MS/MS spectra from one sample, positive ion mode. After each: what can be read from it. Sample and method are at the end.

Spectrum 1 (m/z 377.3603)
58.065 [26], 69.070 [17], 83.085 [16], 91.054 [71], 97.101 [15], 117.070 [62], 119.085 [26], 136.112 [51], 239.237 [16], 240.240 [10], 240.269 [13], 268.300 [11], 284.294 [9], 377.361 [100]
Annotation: Ion formula probably C25H46NO+. What was isolated is the M+1 isotope of that ion. It comes off at 6.6 min.

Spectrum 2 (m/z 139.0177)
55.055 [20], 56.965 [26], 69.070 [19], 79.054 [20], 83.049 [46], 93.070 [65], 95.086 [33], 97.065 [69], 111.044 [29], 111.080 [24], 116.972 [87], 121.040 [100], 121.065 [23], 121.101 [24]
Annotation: By mass alone: 55.055 C4H7+. It comes off at 6.6 min.

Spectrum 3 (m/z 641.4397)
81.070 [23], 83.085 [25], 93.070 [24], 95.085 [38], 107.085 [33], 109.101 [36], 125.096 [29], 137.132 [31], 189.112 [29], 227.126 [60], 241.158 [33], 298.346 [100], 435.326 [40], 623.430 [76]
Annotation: Losses from the precursor: H2O to 623.430. By mass alone: 137.132 C10H17+, 125.096 C8H13O+, 109.101 C8H13+, 107.085 C8H11+, 95.085 C7H11+, 93.070 C7H9+, 83.085 C6H11+, 81.070 C6H9+. Tentative formulas, best first: C33H62N4O6P+ (96% of fragment height). It comes off at 6.6 min.

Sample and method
Source given for the study: built environment
Instrument: Q Exactive
Material: metal surface swab
Setting: teaching building
Extract: 50% ethanol
Method: C18 positive ESI Q Exactive Plus
Surface location: water_fountain
Data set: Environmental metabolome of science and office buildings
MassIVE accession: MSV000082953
